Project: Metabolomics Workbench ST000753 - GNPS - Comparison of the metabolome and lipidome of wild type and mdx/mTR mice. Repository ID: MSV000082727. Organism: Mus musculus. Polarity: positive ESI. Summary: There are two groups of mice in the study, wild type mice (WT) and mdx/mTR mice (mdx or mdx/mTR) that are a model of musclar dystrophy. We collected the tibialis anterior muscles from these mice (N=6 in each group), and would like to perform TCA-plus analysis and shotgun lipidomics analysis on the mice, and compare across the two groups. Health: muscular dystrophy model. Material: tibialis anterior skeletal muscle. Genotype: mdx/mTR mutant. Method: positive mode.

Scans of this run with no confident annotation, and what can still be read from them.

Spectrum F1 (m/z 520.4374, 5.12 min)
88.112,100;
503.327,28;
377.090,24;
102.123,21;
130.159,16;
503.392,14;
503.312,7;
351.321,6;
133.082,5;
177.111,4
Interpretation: Low-mass fragments fit 130.159 C8H20N+, 88.112 C5H14N+. Ranked ion formulas (unconfirmed): C32H58NO4+, score 0.19. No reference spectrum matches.

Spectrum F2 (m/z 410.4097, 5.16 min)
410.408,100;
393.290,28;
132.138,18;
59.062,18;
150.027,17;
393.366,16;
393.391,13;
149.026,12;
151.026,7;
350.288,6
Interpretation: Low-mass fragments fit 132.138 C7H18NO+. Formula: undetermined. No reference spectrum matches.

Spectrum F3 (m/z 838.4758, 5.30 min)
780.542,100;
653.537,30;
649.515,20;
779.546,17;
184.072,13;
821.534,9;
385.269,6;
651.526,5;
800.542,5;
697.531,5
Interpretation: Best ion formula, uncertain: C48H69KN3O7+. This ion alone may not settle the call.
